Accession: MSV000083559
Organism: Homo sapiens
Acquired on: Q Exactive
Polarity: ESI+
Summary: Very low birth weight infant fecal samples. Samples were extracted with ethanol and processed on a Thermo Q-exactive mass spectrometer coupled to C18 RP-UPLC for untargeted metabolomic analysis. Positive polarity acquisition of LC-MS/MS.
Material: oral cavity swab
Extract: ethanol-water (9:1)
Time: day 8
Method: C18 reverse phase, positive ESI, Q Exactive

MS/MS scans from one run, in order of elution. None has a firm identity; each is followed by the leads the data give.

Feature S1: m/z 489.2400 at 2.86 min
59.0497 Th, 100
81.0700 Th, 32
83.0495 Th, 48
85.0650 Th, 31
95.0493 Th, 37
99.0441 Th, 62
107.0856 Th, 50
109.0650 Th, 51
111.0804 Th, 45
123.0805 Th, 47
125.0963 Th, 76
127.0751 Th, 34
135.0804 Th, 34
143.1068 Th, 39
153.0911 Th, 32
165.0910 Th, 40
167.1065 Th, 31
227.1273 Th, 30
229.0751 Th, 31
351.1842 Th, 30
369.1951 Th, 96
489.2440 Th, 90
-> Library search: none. Formula candidates: C29H33N2O5+ 0.26; C26H37N2O5S+ 0.26. Fragments with one fitting formula: 107.0856 C8H11+, 81.0700 C6H9+, 59.0497 C3H7O+.

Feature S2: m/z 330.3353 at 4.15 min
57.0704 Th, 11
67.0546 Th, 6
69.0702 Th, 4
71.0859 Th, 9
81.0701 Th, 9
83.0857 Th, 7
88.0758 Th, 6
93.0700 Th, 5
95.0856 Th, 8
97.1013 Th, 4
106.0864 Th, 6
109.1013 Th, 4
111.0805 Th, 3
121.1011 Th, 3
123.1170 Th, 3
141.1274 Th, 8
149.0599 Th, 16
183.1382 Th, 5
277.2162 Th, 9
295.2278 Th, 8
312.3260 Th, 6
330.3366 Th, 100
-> The ion is C20H44NO2+. (p = 0.94).
Assigned peaks: 57.0704 C4H9+; 67.0546 C5H7+; 69.0702 C5H9+; 71.0859 C5H11+; 81.0701 C6H9+; 83.0857 C6H11+; 93.0700 C7H9+; 95.0856 C7H11+; 97.1013 C7H13+; 109.1013 C8H13+; 111.0805 C7H11O+; 121.1011 C9H13+; 123.1170 C9H15+; 141.1274 C9H17O+; 312.3260 C20H42NO+; 330.3366 C20H44NO2+ (precursor)

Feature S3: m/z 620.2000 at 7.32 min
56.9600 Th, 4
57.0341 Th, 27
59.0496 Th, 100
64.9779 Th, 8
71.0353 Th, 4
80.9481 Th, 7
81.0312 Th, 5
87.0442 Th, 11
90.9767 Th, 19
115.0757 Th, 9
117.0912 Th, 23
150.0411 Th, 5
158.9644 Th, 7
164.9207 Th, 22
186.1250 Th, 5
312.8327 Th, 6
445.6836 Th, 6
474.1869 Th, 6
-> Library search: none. No confident formula. Fragments with one fitting formula: 87.0442 C4H7O2+, 59.0496 C3H7O+, 57.0341 C3H5O+.

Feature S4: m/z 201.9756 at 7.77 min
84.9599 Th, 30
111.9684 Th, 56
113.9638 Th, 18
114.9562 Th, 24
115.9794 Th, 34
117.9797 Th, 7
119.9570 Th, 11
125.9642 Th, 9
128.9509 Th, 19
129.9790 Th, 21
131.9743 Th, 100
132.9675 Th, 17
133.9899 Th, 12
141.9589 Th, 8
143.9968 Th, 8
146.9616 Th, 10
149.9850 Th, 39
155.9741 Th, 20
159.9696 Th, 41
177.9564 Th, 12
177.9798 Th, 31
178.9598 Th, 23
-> Likely inorganic or metal-containing ion. (p = 0.80)
